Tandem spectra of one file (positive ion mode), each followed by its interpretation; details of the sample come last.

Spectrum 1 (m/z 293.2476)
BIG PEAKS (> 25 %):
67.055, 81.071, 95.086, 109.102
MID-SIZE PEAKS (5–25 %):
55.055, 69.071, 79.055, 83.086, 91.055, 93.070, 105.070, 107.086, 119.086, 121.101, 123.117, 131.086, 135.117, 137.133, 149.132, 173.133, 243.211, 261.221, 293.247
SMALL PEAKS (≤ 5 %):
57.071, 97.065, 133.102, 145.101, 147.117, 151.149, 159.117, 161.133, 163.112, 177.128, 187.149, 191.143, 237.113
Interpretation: Tentatively the lipid FA 18:3 methyl ester (C19H32O2, [M+H]+). Energy setting: 27.5.

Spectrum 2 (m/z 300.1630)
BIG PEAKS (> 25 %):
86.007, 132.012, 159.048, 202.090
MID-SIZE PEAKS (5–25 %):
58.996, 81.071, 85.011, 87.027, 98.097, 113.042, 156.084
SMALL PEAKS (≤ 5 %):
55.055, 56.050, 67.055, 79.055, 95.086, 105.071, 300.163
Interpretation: C15H26NO3S+; most likely C15H25NO3S as [M+H]+. No structure assigned. Class: Carboxylic acids and derivatives. Energy setting: 27.5.

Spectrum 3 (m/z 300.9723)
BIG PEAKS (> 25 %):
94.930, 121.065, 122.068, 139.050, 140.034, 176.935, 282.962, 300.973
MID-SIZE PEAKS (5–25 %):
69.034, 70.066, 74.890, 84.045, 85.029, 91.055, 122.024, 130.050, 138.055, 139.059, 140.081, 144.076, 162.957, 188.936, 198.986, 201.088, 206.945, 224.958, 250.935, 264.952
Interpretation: Losses from the precursor: H2O to 282.962, 2 H2O to 264.952. Energy setting: 27.5.

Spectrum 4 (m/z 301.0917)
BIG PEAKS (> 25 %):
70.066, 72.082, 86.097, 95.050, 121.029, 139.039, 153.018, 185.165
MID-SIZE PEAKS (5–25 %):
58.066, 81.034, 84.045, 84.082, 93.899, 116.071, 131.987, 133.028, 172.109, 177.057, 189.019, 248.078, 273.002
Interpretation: Losses from the precursor: C6H10O5 to 139.039, C6H12O6 to 121.029. Low-mass fragments fit 139.039 C7H7O3+, 116.071 C5H10NO2+, 95.050 C6H7O+, 81.034 C5H5O+. Energy setting: 27.5.

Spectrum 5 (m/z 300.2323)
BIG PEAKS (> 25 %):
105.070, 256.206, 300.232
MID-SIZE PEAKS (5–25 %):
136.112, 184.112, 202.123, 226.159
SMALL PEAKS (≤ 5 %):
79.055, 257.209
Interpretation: Ion formula probably C20H30NO+. Energy setting: 27.5.

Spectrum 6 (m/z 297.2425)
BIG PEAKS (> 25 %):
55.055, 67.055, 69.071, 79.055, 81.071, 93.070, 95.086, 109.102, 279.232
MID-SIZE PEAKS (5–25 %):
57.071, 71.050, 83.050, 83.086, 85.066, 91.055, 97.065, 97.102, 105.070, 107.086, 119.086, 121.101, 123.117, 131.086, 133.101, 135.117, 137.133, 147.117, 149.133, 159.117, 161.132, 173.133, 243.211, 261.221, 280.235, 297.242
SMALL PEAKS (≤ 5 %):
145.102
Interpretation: Tentatively the lipid FA 18:1;O2 (C18H34O4, [M+H-H2O]+). Energy setting: 27.5.

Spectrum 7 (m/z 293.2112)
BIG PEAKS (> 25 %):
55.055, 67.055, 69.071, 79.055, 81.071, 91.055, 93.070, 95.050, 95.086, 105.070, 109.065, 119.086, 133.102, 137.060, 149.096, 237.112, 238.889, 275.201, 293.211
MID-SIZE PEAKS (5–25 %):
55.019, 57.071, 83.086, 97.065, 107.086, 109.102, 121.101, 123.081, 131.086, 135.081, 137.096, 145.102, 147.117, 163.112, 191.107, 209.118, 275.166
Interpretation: C18H29O3+; most likely C18H28O3 as [M+H]+. No structure assigned. Class: Fatty Acyls. Energy setting: 27.5.

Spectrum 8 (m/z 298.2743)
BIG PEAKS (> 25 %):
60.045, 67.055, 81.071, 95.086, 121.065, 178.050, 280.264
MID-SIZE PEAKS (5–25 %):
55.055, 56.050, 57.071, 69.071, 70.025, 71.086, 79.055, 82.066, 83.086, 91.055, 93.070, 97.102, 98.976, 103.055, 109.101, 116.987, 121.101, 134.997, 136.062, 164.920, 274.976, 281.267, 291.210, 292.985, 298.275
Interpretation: C18H36NO2+; most likely C18H35NO2 as [M+H]+. No structure assigned. Energy setting: 27.5.

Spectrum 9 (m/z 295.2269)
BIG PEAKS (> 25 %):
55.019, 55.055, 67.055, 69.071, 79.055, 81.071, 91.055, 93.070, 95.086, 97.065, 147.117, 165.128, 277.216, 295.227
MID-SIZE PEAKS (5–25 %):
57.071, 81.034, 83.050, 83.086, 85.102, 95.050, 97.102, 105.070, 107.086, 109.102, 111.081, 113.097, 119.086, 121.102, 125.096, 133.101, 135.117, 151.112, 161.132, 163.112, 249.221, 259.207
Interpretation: C18H31O3+; most likely C18H30O3 as [M+H]+. No structure assigned. Energy setting: 27.5.

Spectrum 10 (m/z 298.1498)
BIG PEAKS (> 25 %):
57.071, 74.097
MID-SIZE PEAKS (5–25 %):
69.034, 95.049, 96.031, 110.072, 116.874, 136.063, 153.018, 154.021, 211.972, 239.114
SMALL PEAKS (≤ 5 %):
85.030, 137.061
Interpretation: Low-mass fragments fit 110.072 C5H8N3+, 95.049 C6H7O+. Energy setting: 27.5.

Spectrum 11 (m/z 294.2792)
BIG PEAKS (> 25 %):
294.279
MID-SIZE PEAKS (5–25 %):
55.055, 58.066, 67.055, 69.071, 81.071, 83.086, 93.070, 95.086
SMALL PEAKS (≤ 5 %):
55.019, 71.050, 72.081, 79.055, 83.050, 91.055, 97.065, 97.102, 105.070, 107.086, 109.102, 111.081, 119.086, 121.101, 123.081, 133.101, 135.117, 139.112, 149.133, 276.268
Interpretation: C19H36NO+; most likely C19H35NO as [M+H]+. No structure assigned. Energy setting: 27.5.

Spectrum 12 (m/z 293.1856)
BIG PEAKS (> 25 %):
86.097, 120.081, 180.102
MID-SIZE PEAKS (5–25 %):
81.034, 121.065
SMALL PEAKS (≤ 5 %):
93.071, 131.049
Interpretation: [M+H]+ of C16H24N2O3; a weak lead is COC(=O)C(Cc1ccccc1)NC(=O)C(N)CC(C)C or something close to it. Class: Carboxylic acids and derivatives. Energy setting: 27.5.
Structure candidates for C16H24N2O3 [M+H]+, most likely first: COC(=O)C(Cc1ccccc1)NC(=O)C(N)CC(C)C (0.69) | other (0.31)

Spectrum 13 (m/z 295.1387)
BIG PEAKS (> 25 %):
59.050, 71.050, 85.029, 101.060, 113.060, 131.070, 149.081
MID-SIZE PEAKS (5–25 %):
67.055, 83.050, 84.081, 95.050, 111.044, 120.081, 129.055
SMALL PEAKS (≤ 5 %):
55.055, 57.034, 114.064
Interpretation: Losses from the precursor: C6H10O4 to 149.081. Low-mass fragments fit 149.081 C6H13O4+, 131.070 C6H11O3+, 129.055 C6H9O3+, 120.081 C8H10N+, 113.060 C6H9O2+, 101.060 C5H9O2+, 95.050 C6H7O+. Possible markers: 120.081 (phenylalanine immonium). Energy setting: 27.5.

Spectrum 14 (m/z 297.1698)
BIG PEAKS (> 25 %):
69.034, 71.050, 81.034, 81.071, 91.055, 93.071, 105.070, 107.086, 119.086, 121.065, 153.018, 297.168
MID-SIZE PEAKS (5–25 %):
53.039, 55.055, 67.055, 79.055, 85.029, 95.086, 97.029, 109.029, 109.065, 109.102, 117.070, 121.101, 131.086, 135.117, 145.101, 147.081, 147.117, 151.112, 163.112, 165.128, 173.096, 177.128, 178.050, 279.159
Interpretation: Losses from the precursor: H2O to 279.159, C5H8O4 to 165.128, C6H10O4 to 151.112, C6H10O5 to 135.117. Low-mass fragments fit 163.112 C11H15O+, 131.086 C10H11+, 121.101 C9H13+, 121.065 C8H9O+, 119.086 C9H11+, 107.086 C8H11+, 105.070 C8H9+, 91.055 C7H7+. Possible markers: 91.055 (benzyl or tropylium). Energy setting: 27.5.

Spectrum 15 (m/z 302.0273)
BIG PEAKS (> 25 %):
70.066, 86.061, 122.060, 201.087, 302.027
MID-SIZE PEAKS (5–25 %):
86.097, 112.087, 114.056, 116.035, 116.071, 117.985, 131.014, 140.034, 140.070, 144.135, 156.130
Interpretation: Low-mass fragments fit 140.034 C6H6NO3+, 116.071 C5H10NO2+, 114.056 C5H8NO2+, 86.061 C4H8NO+. Energy setting: 27.5.

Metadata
Organism listed for the study: Persicaria chinensis
Instrument: Q Exactive
Dataset: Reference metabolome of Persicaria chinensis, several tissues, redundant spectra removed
